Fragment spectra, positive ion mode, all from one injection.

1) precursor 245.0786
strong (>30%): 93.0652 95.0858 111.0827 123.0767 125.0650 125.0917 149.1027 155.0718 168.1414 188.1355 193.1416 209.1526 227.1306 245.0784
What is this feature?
Ion formula probably C12H14NaO4+. Some main peaks are unassigned, so the spectrum may be mixed. Retention time: 287 s.

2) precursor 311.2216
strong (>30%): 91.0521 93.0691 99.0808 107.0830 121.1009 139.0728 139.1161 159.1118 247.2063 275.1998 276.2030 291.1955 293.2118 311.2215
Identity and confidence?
Ion C18H31O4+, likely [M+H]+ of C18H30O4; structure open. Retention time: 302 s.

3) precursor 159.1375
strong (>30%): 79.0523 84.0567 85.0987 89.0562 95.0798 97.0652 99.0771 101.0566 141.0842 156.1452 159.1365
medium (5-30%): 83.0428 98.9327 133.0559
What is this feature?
Ion formula probably C9H19O2+. A better scan would help confirm this. Some main peaks are unassigned, so the spectrum may be mixed. Retention time: 310 s.

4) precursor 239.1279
strong (>30%): 105.0323 [C7H5O+ loss of C6H14O3] 163.0753 [C10H11O2+ loss of C3H8O2]
medium (5-30%): 81.9217 82.0639 117.0880 123.1229 129.0487 149.0905 164.0800 195.0523 219.1079 239.1308
weak (<5%): 85.1043 99.0416
Annotation?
Ion C13H19O4+, likely [M+H]+ of C13H18O4; structure open. A better scan would help confirm this. Retention time: 313 s.
Ranked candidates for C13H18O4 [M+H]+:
- 0.35 1-(2-hydroxypropoxy)propan-2-yl benzoate, CC(O)COCC(C)OC(=O)c1ccccc1
- 0.10 1-(1-hydroxypropan-2-yloxy)propan-2-yl benzoate, CC(CO)OCC(C)OC(=O)c1ccccc1
- 0.55 other

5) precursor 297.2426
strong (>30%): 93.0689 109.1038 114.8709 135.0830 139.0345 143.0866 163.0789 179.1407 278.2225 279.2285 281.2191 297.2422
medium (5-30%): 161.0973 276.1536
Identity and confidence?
Ion formula probably C18H33O3+. Some main peaks are unassigned, so the spectrum may be mixed. Retention time: 316 s.

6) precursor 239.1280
strong (>30%): 105.0325 [C7H5O+ loss of C6H14O3] 163.0757 [C10H11O2+ loss of C3H8O2]
medium (5-30%): 79.8692 89.0590 [C4H9O2+ loss of C9H10O2] 99.0772 110.1043 117.0889 121.1020 123.0443 [C7H7O2+ loss of C6H12O2] 161.9335 164.0815 164.1468 223.1667 239.1292 [C13H19O4+ precursor]
Best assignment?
Ion C13H19O4+, likely [M+H]+ of C13H18O4; structure open. Class: Benzene and substituted derivatives. Retention time: 317 s.
Ranked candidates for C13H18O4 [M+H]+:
- 0.38 1-(2-hydroxypropoxy)propan-2-yl benzoate, CC(O)COCC(C)OC(=O)c1ccccc1
- 0.13 1-(1-hydroxypropan-2-yloxy)propan-2-yl benzoate, CC(CO)OCC(C)OC(=O)c1ccccc1
- 0.49 other

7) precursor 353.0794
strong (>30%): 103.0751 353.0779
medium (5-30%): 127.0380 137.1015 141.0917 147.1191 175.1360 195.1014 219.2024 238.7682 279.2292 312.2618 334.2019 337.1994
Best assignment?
Fragments with one fitting formula: 103.0751 C5H11O2+. No formula scored well. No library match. Retention time: 327 s.

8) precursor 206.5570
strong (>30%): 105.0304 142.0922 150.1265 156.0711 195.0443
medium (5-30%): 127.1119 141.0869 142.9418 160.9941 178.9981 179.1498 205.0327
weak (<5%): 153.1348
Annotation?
No formula scored well. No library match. Retention time: 327 s.

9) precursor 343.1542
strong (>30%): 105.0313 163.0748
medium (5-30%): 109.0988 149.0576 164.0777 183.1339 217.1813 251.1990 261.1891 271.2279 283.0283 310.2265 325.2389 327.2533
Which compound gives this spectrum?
Tentatively Di(propylene glycol) dibenzoate, CC(COCC(C)OC(=O)c1ccccc1)OC(=O)c1ccccc1 or a related isomer (C20H22O5, [M+H]+). Some main peaks are unassigned, so the spectrum may be mixed. Retention time: 336 s.

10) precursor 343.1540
strong (>30%): 105.0321 [C7H5O+] 163.0742 [C10H11O2+ loss of C10H12O3]
medium (5-30%): 121.1050 123.0766 143.0723 149.0623 164.0789 173.1181 193.1227 [C12H17O2+ loss of C8H6O3] 271.2320 283.0294 291.1941 296.0864 327.2520
Best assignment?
[M+H]+ of C20H22O5; probably Di(propylene glycol) dibenzoate, CC(COCC(C)OC(=O)c1ccccc1)OC(=O)c1ccccc1 or a near isomer. Retention time: 338 s.
Ranked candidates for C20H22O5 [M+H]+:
- 0.43 Di(propylene glycol) dibenzoate, CC(COCC(C)OC(=O)c1ccccc1)OC(=O)c1ccccc1
- 0.07 3-(3-benzoyloxypropoxy)propyl benzoate, O=C(OCCCOCCCOC(=O)c1ccccc1)c1ccccc1
- 0.07 2-(2-benzoyloxypropoxy)propyl benzoate, CC(COC(=O)c1ccccc1)OCC(C)OC(=O)c1ccccc1
- 0.43 other

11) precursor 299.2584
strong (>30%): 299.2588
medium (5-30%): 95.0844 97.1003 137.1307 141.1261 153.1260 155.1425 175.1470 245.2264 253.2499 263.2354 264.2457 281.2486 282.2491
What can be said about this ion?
The ion is C18H35O3+. A better scan would help confirm this. Retention time: 340 s.

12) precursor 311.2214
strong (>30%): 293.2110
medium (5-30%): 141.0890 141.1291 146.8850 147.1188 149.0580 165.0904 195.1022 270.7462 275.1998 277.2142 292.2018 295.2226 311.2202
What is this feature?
Ion C18H31O4+, likely [M+H]+ of C18H30O4; structure open. Retention time: 345 s.

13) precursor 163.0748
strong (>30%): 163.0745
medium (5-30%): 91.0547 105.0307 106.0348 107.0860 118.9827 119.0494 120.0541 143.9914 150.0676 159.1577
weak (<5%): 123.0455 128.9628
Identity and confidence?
The ion is C10H11O2+. A better scan would help confirm this. Retention time: 348 s.

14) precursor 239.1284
strong (>30%): 105.0325 [C7H5O+ loss of C6H14O3] 163.0748 [C10H11O2+ loss of C3H8O2]
medium (5-30%): 78.8773 83.0832 95.0849 [C7H11+ loss of C6H8O4] 106.0364 111.1160 [C8H15+ loss of C5H4O4] 117.0906 [C6H13O2+ loss of C7H6O2] 160.9927 164.0753 172.9513 193.1965 204.1195 221.1574
Annotation?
Ion C13H19O4+, likely [M+H]+ of C13H18O4; structure open. Class: Benzene and substituted derivatives. Retention time: 348 s.
Ranked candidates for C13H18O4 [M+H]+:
- 0.37 1-(2-hydroxypropoxy)propan-2-yl benzoate, CC(O)COCC(C)OC(=O)c1ccccc1
- 0.09 1-(1-hydroxypropan-2-yloxy)propan-2-yl benzoate, CC(CO)OCC(C)OC(=O)c1ccccc1
- 0.54 other

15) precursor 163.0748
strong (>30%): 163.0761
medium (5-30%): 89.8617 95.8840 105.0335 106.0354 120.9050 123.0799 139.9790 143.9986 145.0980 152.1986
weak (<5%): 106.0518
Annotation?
The ion is C10H11O2+. A better scan would help confirm this. Retention time: 351 s.

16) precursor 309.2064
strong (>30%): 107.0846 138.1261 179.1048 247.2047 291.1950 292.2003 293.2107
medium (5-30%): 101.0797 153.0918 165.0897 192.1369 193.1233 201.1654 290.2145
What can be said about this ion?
The ion is C18H29O4+. Retention time: 356 s.

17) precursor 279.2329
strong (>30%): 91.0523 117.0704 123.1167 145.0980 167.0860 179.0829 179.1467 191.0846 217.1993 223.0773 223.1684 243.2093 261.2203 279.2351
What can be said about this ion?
Tentatively the lipid FA 18:3 (C18H30O2, [M+H]+). Some main peaks are unassigned, so the spectrum may be mixed. Retention time: 357 s.

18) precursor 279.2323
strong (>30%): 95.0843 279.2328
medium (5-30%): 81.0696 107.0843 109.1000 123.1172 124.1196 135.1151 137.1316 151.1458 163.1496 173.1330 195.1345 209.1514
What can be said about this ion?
Ranked ion formulas (unconfirmed): C18H31O2+ (52% of fragment height). If C18H31O2+: fragment formulas: 137.1316 C10H17+, 123.1172 C9H15+, 109.1000 C8H13+, 107.0843 C8H11+, 95.0843 C7H11+, 81.0696 C6H9+. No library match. Retention time: 359 s.

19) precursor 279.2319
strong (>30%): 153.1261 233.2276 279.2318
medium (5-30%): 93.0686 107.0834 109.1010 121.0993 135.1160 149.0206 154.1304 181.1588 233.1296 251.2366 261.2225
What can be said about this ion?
The ion is C18H31O2+. Retention time: 390 s.

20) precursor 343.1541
strong (>30%): 163.0750 [C10H11O2+ loss of C10H12O3]
medium (5-30%): 105.0316 106.0379 164.0787
weak (<5%): 92.0552 133.1085 165.0773 187.1099 203.2201 259.0766 300.2942 329.2141 341.2124 341.2639
What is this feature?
Tentatively Di(propylene glycol) dibenzoate, CC(COCC(C)OC(=O)c1ccccc1)OC(=O)c1ccccc1 or a related isomer (C20H22O5, [M+H]+). A better scan would help confirm this. Retention time: 396 s.
Ranked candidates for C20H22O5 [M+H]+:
- 0.39 Di(propylene glycol) dibenzoate, CC(COCC(C)OC(=O)c1ccccc1)OC(=O)c1ccccc1
- 0.05 3-(3-benzoyloxypropoxy)propyl benzoate, O=C(OCCCOCCCOC(=O)c1ccccc1)c1ccccc1
- 0.05 2-(2-benzoyloxypropoxy)propyl benzoate, CC(COC(=O)c1ccccc1)OCC(C)OC(=O)c1ccccc1
- 0.51 other

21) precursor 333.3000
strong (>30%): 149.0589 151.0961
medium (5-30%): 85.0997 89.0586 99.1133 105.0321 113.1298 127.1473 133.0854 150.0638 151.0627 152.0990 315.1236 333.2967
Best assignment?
Ion C19H41O4+, likely [M+H]+ of C19H40O4; structure open. Retention time: 414 s.

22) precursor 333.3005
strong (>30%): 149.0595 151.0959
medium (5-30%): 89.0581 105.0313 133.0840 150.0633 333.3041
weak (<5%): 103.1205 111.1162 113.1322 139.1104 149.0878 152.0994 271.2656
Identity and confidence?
The ion is C19H41O4+. A better scan would help confirm this. Retention time: 422 s.

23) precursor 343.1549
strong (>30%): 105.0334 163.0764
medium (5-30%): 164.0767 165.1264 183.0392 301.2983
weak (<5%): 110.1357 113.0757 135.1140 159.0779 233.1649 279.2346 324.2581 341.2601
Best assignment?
The ion is C20H23O5+. Retention time: 429 s.

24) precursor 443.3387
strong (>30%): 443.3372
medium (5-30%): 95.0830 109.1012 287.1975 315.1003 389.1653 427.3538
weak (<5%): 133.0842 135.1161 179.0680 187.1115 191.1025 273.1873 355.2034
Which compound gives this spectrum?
Fragments with one fitting formula: 135.1161 C10H15+, 109.1012 C8H13+. No formula scored well. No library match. Retention time: 432 s.

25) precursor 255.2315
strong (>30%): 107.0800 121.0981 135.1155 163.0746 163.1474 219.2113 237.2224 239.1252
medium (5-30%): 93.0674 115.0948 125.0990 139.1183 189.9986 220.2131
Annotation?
Ion formula probably C16H31O2+. Some main peaks are unassigned, so the spectrum may be mixed. Retention time: 437 s.

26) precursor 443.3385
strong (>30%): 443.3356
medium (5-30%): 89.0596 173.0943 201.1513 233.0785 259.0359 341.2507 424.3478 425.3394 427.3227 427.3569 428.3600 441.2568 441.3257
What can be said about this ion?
Fragments with one fitting formula: 89.0596 C4H9O2+. No formula scored well. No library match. Retention time: 446 s.

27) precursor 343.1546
strong (>30%): 163.0751 [C10H11O2+ loss of C10H12O3]
medium (5-30%): 105.0318 106.0378 164.0777 165.0769 191.1716 195.1082 208.1241 277.2916 308.1237 328.3084 341.2696 341.3950 341.4213
What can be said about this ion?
[M+H]+ of C20H22O5; probably Di(propylene glycol) dibenzoate, CC(COCC(C)OC(=O)c1ccccc1)OC(=O)c1ccccc1 or a near isomer. Retention time: 466 s.
Ranked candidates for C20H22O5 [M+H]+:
- 0.43 Di(propylene glycol) dibenzoate, CC(COCC(C)OC(=O)c1ccccc1)OC(=O)c1ccccc1
- 0.04 2-(2-benzoyloxypropoxy)propyl benzoate, CC(COC(=O)c1ccccc1)OCC(C)OC(=O)c1ccccc1
- 0.53 other

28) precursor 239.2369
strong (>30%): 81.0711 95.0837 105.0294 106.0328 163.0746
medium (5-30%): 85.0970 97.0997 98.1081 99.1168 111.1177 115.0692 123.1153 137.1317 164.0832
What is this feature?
Ion formula probably C16H31O+. Some main peaks are unassigned, so the spectrum may be mixed. Retention time: 467 s.

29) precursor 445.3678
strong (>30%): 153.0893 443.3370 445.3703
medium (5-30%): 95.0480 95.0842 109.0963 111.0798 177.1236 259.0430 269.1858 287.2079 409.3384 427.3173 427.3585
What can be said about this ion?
No formula scored well. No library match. Retention time: 477 s.

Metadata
Organism or sample type: Homo sapiens
Acquired on: maXis
Preparation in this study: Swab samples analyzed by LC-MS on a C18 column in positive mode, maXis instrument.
Method: C18 column, positive mode, maXis
Material: skin swab, foot
Title: Surferbiome London
Accession: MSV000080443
